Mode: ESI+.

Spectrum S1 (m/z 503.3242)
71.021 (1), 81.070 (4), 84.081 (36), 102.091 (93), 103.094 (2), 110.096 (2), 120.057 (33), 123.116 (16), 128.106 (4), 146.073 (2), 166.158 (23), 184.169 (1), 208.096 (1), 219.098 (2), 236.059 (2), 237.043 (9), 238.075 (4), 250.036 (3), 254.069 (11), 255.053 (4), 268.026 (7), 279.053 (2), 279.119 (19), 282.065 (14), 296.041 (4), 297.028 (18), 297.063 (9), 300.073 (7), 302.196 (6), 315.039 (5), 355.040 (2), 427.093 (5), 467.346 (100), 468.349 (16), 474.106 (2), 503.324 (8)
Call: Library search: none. No formula scored well. Small ions: 166.158 C11H20N+, 123.116 C9H15+, 102.091 C5H12NO+, 84.081 C5H10N+. It comes off at 165 s.

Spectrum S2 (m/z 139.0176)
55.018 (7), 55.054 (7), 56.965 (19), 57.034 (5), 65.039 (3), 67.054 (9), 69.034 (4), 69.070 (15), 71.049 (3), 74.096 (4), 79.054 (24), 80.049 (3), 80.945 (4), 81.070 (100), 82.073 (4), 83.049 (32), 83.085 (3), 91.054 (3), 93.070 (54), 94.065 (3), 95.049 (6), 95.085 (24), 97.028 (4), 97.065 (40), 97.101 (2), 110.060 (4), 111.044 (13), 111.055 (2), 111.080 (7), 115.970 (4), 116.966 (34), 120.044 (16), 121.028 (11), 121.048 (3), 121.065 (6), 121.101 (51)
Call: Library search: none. No formula scored well. Small ions: 55.054 C4H7+. It comes off at 167 s.

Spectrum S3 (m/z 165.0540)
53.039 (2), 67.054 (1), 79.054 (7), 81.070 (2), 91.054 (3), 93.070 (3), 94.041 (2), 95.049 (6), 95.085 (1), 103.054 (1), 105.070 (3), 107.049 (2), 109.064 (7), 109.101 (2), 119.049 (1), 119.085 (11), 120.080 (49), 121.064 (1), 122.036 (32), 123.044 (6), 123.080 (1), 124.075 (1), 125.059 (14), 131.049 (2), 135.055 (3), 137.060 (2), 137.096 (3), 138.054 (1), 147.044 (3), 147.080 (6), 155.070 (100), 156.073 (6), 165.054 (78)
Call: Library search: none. No formula scored well. Small ions: 125.059 C7H9O2+, 123.044 C7H7O2+, 109.064 C7H9O+, 95.049 C6H7O+, 79.054 C6H7+. It comes off at 176 s.

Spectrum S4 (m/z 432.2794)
86.096 (2), 87.044 (4), 89.059 (100, C4H9O2+ from *CCOCCO), 90.063 (3), 97.101 (1), 107.070 (3), 130.065 (1), 131.070 (2), 133.086 (54, C6H13O3+ from *CCOCCOCCO), 151.072 (2), 165.054 (1), 170.117 (2), 171.119 (1), 177.112 (12, C8H17O4+ from *CCOCCOCCOCCO), 178.114 (1), 200.071 (1), 213.078 (2), 214.107 (7, C10H16NO4+), 215.109 (6), 221.139 (1), 228.065 (1), 245.151 (3), 254.198 (1), 263.161 (9), 271.205 (1), 323.117 (3), 327.201 (3), 341.125 (3), 353.130 (1), 371.139 (7), 371.228 (2), 389.148 (9), 413.288 (5), 414.287 (1), 415.253 (14, C18H39O10+), 416.254 (1)
Call: [M+NH4]+ of C18H38O10, probably Nonaethylene glycol, OCCOCCOCCOCCOCCOCCOCCOCCOCCO. Likely class: Organooxygen compounds. Confidence 0.85. It comes off at 174 s.
Structure candidates for C18H38O10 [M+NH4]+, most likely first: 85% Nonaethylene glycol, OCCOCCOCCOCCOCCOCCOCCOCCOCCO; 15% not listed

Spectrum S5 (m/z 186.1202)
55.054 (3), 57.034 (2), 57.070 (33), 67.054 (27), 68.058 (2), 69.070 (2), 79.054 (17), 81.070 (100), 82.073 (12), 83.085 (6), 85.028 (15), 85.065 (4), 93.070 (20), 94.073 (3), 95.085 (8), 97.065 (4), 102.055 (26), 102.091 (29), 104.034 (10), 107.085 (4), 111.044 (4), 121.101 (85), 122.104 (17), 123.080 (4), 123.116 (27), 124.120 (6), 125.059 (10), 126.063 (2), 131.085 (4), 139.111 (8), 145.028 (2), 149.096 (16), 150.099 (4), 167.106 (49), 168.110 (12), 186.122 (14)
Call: Likely formula C10H16O3 ([M+H]+, ion C10H17O3+). What was isolated is the M+1 isotope of that ion. Confidence 0.88. It comes off at 172 s.

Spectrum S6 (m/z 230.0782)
56.965 (16), 58.065 (18, C3H8N+), 67.054 (13, C5H7+), 69.070 (8, C5H9+), 72.081 (12, C4H10N+), 80.026 (10, C5H4O+•), 81.070 (16, C6H9+), 83.085 (10, C6H11+), 86.096 (12), 95.085 (9, C7H11+), 109.101 (28, C8H13+), 111.080 (8, C7H11O+), 115.050 (14), 120.057 (33, C8H8O+•), 123.116 (24), 125.059 (18, C7H9O2+), 130.065 (20, C9H8N+), 130.086 (11), 133.101 (21, C10H13+), 151.039 (19, C8H7O3+), 151.111 (14), 153.055 (12, C8H9O3+), 159.091 (24), 169.097 (36), 170.081 (10, C8H12NO3+), 173.116 (9), 175.076 (10, C11H11O2+), 187.085 (11), 191.070 (16, C11H11O3+), 193.123 (12), 197.090 (9), 201.104 (10), 203.069 (22), 213.053 (12), 213.074 (9), 230.078 (100, C11H13NNaO3+ precursor)
Call: Likely formula C11H13NO3 ([M+Na]+, ion C11H13NNaO3+). Another ion of the same compound would help confirm this. Confidence 0.83. It comes off at 174 s.

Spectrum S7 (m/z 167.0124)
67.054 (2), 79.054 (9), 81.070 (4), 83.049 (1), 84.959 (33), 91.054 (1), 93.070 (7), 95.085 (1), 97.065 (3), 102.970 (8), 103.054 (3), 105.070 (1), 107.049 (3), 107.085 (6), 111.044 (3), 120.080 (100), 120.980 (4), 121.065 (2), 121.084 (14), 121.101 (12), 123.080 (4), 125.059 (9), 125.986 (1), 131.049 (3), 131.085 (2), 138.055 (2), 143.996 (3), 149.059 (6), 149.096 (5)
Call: Probably not a sample metabolite as such: calcium adduct ion, CaC5H7N2O2+. This scan alone may not settle the call. Confidence 0.84. It comes off at 171 s.

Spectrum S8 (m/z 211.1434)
57.070 (14, C4H9+), 70.065 (46, C4H8N+), 81.070 (2, C6H9+), 85.065 (2, C5H9O+), 86.096 (5, C5H12N+), 93.070 (2), 95.085 (1), 98.060 (1), 105.070 (2), 107.085 (1), 109.065 (2, C7H9O+), 114.091 (5, C6H12NO+), 122.096 (2), 123.044 (2), 128.034 (2), 133.101 (2, C10H13+), 137.060 (5, C8H9O2+), 138.127 (2, C9H16N+), 149.063 (1), 150.090 (4, C9H12NO+), 151.074 (2), 151.086 (3, C8H11N2O+), 156.065 (2), 158.069 (2), 165.054 (16), 165.091 (1), 166.058 (2), 166.122 (4, C10H16NO+), 168.101 (2, C9H14NO2+), 170.081 (8), 183.149 (8, C10H19N2O+), 193.049 (13), 193.121 (2), 194.081 (3), 194.116 (2, C11H16NO2+), 211.144 (100, C11H19N2O2+ precursor)
Call: [M+H]+ of C11H18N2O2; a weak lead is Cyclo(proline-leucine), CC(C)CC1NC(=O)C2CCCN2C1=O or something close to it. Likely class: Carboxylic acids and derivatives. Confidence 0.62. It comes off at 166 s.
Structure candidates for C11H18N2O2 [M+H]+, most likely first: 41% Cyclo(proline-leucine), CC(C)CC1NC(=O)C2CCCN2C1=O; 6% CC(C)CC1C(=O)NC2CCCN2C1=O; 53% not listed

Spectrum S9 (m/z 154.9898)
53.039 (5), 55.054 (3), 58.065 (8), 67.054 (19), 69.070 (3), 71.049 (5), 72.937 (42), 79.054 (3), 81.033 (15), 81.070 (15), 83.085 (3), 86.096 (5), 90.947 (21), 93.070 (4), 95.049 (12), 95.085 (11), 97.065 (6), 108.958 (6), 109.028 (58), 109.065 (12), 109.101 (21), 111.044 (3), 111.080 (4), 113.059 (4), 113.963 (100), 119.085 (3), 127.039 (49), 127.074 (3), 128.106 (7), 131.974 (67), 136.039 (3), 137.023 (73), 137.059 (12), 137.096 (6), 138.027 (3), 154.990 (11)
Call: Probably not a sample metabolite as such: iron adduct ion, FeC4H7N2O+. Confidence 0.93. It comes off at 169 s.

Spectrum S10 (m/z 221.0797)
58.065 (5), 69.033 (14, C4H5O+), 81.033 (4, C5H5O+), 81.070 (4, C6H9+), 83.049 (4, C5H7O+), 91.054 (4, C7H7+), 95.049 (5, C6H7O+), 105.070 (4, C8H9+), 107.085 (6, C8H11+), 111.044 (19, C6H7O2+), 119.049 (8, C8H7O+), 119.085 (5, C9H11+), 121.064 (7, C8H9O+), 133.101 (5, C10H13+), 137.059 (4, C8H9O2+), 147.044 (11, C9H7O2+), 147.080 (10, C10H11O+), 147.117 (4), 161.059 (7, C10H9O2+), 161.096 (10), 165.055 (4, C9H9O3+), 165.090 (5, C10H13O2+), 175.075 (27, C11H11O2+), 175.111 (11), 176.068 (4), 177.054 (7, C10H9O3+), 178.122 (10), 179.069 (5, C10H11O3+), 181.085 (4), 189.090 (4), 193.085 (9, C11H13O3+), 203.033 (25), 203.068 (16), 203.105 (9), 204.065 (10), 221.079 (100, C12H13O4+ precursor)
Call: The ion is C12H13O4+. This scan alone may not settle the call. Confidence 0.97. It comes off at 168 s.

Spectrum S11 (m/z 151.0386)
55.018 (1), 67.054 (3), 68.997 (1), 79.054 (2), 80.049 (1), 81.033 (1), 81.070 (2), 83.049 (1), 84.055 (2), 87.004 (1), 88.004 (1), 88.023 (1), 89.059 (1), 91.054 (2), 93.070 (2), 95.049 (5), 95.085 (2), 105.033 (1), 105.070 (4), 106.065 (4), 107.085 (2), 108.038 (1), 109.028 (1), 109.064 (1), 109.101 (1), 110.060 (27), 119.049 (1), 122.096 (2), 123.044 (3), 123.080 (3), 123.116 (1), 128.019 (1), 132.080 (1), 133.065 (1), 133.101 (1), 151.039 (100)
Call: The ion is C8H7O3+. Another ion of the same compound would help confirm this. It comes off at 170 s.

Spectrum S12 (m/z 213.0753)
57.070 (58, C4H9+), 70.065 (8), 79.054 (6, C6H7+), 81.070 (7, C6H9+), 85.065 (13, C5H9O+), 86.096 (9), 88.075 (6), 93.070 (7, C7H9+), 97.065 (4, C6H9O+), 107.085 (6, C8H11+), 109.065 (7, C7H9O+), 111.080 (5, C7H11O+), 125.059 (19, C7H9O2+), 128.034 (7), 135.044 (13, C8H7O2+), 139.075 (10, C8H11O2+), 140.034 (8), 149.096 (8), 151.073 (11), 152.070 (7), 152.106 (4), 153.054 (27, C8H9O3+), 153.091 (6), 156.065 (7), 163.039 (6, C9H7O3+), 167.070 (19, C9H11O3+), 167.106 (7), 170.081 (29), 172.096 (83), 177.091 (5), 180.101 (17), 194.080 (5), 195.065 (99, C10H11O4+), 195.091 (100), 196.095 (8), 213.074 (17, C10H13O5+ precursor)
Call: Likely formula C10H12O5 ([M+H]+, ion C10H13O5+). Confidence 0.96. It comes off at 173 s.

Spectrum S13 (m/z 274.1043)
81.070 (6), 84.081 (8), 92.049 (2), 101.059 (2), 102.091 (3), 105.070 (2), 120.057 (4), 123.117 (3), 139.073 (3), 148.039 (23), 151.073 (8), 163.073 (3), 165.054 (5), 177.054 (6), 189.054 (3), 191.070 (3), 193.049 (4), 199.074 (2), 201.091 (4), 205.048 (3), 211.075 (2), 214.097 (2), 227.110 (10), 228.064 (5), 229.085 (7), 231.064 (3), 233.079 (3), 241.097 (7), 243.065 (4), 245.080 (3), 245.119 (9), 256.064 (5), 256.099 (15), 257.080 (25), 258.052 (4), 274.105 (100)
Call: Tentative composition C13H17NNaO4+. This scan alone may not settle the call. It comes off at 173 s.

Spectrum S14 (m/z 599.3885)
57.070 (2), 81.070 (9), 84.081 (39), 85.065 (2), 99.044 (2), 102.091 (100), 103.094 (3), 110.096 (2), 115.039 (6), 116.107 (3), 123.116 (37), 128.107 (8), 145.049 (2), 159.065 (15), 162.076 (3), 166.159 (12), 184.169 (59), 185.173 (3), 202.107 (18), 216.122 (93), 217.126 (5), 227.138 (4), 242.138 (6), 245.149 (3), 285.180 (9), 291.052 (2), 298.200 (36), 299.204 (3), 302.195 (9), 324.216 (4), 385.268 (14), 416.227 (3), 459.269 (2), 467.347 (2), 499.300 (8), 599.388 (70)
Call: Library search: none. Candidate ion formulas, none certain: C31H55N2O9+, score 0.67. Assuming C31H55N2O9+: fragments: 499.300 C25H43N2O8+, 385.268 C20H37N2O5+, 302.195 C15H28NO5+, 298.200 C16H28NO4+, 285.180 C14H25N2O4+, 242.138 C12H20NO4+, 227.138 C11H19N2O3+, 216.122 C10H18NO4+, 202.107 C9H16NO4+, 184.169 C11H22NO+, 166.159 C11H20N+, 159.065 C7H11O4+, 128.107 C7H14NO+, 123.116 C9H15+, 115.039 C5H7O3+, 102.091 C5H12NO+, 84.081 C5H10N+, 81.070 C6H9+. It comes off at 175 s.

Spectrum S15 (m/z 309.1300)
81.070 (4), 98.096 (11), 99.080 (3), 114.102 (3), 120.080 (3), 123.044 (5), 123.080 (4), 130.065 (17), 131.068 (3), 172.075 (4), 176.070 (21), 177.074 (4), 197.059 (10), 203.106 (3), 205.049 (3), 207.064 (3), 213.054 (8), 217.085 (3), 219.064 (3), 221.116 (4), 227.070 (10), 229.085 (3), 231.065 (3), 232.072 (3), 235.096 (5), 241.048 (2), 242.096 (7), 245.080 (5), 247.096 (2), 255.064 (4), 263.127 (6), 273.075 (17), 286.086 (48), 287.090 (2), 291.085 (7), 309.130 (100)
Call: Reads as metal adduct ion. Confidence 0.57. It comes off at 168 s.

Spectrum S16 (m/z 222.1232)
58.065 (4, C3H8N+), 69.033 (2, C4H5O+), 81.033 (1, C5H5O+), 91.054 (2, C7H7+), 93.070 (2, C7H9+), 95.049 (1, C6H7O+), 107.085 (1, C8H11+), 111.044 (4, C6H7O2+), 119.049 (4, C8H7O+), 119.085 (2, C9H11+), 135.044 (2, C8H7O2+), 135.080 (2, C9H11O+), 135.092 (1, C8H11N2+), 145.076 (5, C9H9N2+), 147.044 (3, C9H7O2+), 147.080 (1), 149.023 (2), 149.060 (2, C9H9O2+), 161.095 (1), 162.054 (2, C9H8NO2+), 163.039 (4), 163.086 (14, C9H11N2O+), 163.122 (2, C10H15N2+), 175.075 (3), 175.111 (1), 175.999 (1), 176.068 (2), 177.054 (2), 177.090 (2), 178.122 (5), 181.085 (6, C8H11N3O2+•), 204.064 (3), 204.102 (2), 205.050 (2), 205.086 (4), 222.124 (100, C11H16N3O2+ precursor)
Call: Tentative composition C11H16N3O2+. Another ion of the same compound would help confirm this. Confidence 0.64. It comes off at 169 s.

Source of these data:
Species: Alternaria
Mass spectrometer: Q Exactive
Study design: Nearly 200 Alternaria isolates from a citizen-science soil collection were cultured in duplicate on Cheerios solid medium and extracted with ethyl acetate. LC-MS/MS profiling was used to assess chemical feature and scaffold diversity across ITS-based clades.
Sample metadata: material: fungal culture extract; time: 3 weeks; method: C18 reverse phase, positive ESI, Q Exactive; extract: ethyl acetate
Data set: Chemical and Genetic Fungal Diversity
